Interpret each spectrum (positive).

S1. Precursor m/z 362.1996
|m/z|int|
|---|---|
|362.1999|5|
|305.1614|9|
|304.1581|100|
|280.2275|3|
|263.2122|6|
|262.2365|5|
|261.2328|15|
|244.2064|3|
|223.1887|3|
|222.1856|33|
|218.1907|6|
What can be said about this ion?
Tentative formulas, best first: C20H29ClN3O+ 0.40. Retention time: 3.7 min.

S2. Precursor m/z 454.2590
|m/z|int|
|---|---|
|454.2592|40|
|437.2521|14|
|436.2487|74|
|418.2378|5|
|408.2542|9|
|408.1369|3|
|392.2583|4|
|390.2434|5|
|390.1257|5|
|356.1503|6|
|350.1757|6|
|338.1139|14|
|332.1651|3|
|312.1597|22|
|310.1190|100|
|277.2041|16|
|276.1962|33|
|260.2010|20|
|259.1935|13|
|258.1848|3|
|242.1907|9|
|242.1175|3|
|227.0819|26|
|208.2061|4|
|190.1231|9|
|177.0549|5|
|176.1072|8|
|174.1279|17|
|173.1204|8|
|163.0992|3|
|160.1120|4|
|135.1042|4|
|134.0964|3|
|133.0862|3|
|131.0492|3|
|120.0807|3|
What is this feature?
Ion formula C27H36NO5+; adduct and structure open. Retention time: 4.1 min.
Annotated peaks: 454.2592 C27H36NO5+ precursor | 436.2487 C27H34NO4+ (H2O lost) | 418.2378 C27H32NO3+ (2 H2O lost) | 408.2542 C26H34NO3+ (CH2O2 lost) | 390.2434 C26H32NO2+ (CH2O2 + H2O lost) | 356.1503 C20H22NO5+ (C7H14 lost) | 350.1757 C22H24NO3+ | 312.1597 C19H22NO3+ | 277.2041 C17H27NO2+• | 276.1962 C17H26NO2+ | 260.2010 C17H26NO+ | 259.1935 C17H25NO+• | 242.1907 C17H24N+ | 190.1231 C12H16NO+ | 177.0549 C10H9O3+ | 176.1072 C11H14NO+ | 174.1279 C12H16N+

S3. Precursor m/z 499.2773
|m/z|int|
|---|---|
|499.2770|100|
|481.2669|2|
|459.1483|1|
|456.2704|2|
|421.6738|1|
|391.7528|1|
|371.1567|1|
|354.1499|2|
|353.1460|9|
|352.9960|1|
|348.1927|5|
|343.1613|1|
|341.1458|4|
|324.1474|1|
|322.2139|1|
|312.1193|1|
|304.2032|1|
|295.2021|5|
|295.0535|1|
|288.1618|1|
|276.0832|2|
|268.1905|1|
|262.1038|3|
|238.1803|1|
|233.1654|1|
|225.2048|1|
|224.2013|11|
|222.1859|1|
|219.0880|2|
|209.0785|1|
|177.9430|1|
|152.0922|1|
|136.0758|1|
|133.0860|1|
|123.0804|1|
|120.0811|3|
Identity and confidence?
Mass differences fit H2O to 481.2669. Small ions: 152.0922 C5H14NO4+, 136.0758 C8H10NO+, 133.0860 C6H13O3+, 123.0804 C8H11O+, 120.0811 C8H10N+. Possible markers: 120.0811 (phenylalanine immonium). Tentative formulas, best first: C23H39N4O8+ 0.43. Retention time: 4.1 min.

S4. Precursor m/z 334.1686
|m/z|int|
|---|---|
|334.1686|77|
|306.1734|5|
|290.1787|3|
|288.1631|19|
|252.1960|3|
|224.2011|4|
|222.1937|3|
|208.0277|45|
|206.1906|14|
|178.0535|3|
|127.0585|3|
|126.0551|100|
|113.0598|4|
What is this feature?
Mass differences fit CH2O2 to 288.1631. Tentative formulas, best first: C15H28NO5S+ 0.88; C17H25N3O2P+ 0.09. If right, neutral C15H27NO5S, [M+H]+. If C15H28NO5S+: peaks explained: 306.1734 C14H28NO4S+, 288.1631 C14H26NO3S+, 224.2011 C14H26NO+, 208.0277 C6H10NO5S+, 206.1906 C14H24N+, 126.0551 C6H8NO2+, 113.0598 C6H9O2+. Retention time: 4.1 min.

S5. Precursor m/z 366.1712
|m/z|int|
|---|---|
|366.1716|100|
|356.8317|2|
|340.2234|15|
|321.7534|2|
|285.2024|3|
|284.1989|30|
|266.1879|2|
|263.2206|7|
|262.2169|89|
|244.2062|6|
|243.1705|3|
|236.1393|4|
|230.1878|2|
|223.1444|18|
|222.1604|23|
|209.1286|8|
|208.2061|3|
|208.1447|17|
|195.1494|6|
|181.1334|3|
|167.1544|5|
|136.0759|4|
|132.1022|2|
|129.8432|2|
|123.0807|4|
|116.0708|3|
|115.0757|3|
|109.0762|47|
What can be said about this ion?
Small ions: 167.1544 C10H19N2+, 109.0762 C6H9N2+. Retention time: 4.2 min.

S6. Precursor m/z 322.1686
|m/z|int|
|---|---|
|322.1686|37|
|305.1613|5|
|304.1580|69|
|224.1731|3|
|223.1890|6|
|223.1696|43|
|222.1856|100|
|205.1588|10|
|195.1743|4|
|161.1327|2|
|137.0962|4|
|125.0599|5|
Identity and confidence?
Ion C14H28NO5S+, likely [M+H]+ of C14H27NO5S; structure open. Retention time: 4.2 min.
Annotated peaks: 322.1686 C14H28NO5S+ precursor | 304.1580 C14H26NO4S+ (H2O lost) | 223.1696 C14H23O2+ (H5NO3S lost) | 222.1856 C14H24NO+ (H4O4S lost) | 137.0962 C9H13O+ | 125.0599 C7H9O2+

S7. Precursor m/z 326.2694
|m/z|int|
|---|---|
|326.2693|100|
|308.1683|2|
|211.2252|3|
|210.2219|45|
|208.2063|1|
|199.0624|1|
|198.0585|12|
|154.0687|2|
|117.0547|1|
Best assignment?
Best ion formula, uncertain: C19H36NO3+. Retention time: 4.2 min.
Annotated peaks: 326.2693 C19H36NO3+ precursor | 210.2219 C14H28N+

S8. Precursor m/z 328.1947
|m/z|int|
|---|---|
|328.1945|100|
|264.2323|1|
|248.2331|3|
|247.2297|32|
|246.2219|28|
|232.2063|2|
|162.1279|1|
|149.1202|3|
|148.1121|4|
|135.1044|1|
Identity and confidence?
Tentative formulas, best first: C17H30NO3S+ 0.67. If right, neutral C17H29NO3S, [M+H]+. If C17H30NO3S+: peaks explained: 246.2219 C17H28N+, 232.2063 C16H26N+, 148.1121 C10H14N+. Retention time: 4.4 min.

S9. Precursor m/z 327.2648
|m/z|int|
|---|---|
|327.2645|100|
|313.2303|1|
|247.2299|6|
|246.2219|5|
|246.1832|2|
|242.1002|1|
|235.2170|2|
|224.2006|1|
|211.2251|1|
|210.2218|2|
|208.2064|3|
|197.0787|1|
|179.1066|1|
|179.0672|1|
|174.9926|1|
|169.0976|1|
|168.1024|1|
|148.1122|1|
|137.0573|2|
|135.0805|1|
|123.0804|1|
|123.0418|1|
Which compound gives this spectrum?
Small ions: 169.0976 C8H13N2O2+, 168.1024 C9H14NO2+, 135.0805 C9H11O+, 123.0804 C8H11O+. Tentative formulas, best first: C18H35N2O3+ 0.36. Retention time: 4.4 min.

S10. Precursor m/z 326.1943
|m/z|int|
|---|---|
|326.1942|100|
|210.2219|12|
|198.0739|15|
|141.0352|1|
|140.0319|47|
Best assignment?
Tentative formulas, best first: C15H29NNaO5+ 0.39. Retention time: 4.5 min.

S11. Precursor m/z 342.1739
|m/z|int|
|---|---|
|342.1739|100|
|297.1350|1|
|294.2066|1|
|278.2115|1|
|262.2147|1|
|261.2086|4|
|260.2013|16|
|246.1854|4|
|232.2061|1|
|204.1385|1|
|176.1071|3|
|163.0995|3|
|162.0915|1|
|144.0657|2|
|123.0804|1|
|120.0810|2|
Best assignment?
Tentative formulas, best first: C17H28NO4S+ 0.85. If right, neutral C17H27NO4S, [M+H]+. If C17H28NO4S+: peaks explained: 294.2066 C17H28NO3+, 278.2115 C17H28NO2+, 260.2013 C17H26NO+, 246.1854 C16H24NO+, 204.1385 C13H18NO+, 176.1071 C11H14NO+, 162.0915 C10H12NO+, 144.0657 C6H10NO3+, 120.0810 C8H10N+. Retention time: 4.6 min.

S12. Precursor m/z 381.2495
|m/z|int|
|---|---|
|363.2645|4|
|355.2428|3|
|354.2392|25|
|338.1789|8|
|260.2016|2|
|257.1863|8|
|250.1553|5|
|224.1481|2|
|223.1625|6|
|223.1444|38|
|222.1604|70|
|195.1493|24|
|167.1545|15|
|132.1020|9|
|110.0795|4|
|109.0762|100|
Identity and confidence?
Ion C19H33N4O4+, likely [M+H]+ of C19H32N4O4; structure open. Retention time: 4.6 min.
Annotated peaks: 354.2392 C18H32N3O4+ (HCN lost) | 257.1863 C13H25N2O3+ | 250.1553 C13H20N3O2+ | 223.1444 C12H19N2O2+ | 222.1604 C12H20N3O+ | 195.1493 C11H19N2O+ | 167.1545 C10H19N2+ | 132.1020 C6H14NO2+ | 109.0762 C6H9N2+

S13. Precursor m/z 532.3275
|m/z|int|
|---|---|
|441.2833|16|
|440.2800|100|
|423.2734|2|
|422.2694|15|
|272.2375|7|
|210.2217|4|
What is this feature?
Best ion formula, uncertain: C30H46NO7+. Retention time: 4.9 min.
Annotated peaks: 440.2800 C27H38NO4+ (C3H8O3 lost) | 422.2694 C27H36NO3+ | 272.2375 C19H30N+

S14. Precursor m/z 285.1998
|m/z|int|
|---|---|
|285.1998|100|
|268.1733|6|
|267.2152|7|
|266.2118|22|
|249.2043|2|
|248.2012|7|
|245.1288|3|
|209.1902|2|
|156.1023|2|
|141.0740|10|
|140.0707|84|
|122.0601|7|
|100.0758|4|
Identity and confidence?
Small ions: 100.0758 C5H10NO+. Retention time: 5.0 min.

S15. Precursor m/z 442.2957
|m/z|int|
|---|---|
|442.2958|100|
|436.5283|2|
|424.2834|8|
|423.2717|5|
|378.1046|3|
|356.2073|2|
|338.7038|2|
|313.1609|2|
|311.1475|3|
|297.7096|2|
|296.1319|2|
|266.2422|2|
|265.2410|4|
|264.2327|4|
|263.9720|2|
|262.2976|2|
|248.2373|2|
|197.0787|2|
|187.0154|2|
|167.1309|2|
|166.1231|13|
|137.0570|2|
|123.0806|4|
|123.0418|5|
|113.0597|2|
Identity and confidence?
Best ion formula, uncertain: C27H40NO4+. Retention time: 5.0 min.

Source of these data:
Species: Pseudomonas sp. GM24
Instrument: Q Exactive
Preparation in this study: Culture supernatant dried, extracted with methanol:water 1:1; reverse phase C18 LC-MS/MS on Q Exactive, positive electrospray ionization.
Medium: R2A
Extract: methanol-water (1:1)
Method: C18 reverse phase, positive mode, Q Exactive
Material: culture supernatant
Strain: Pseudomonas sp. GM24
Dataset: Populus trees 153 microbial isolates
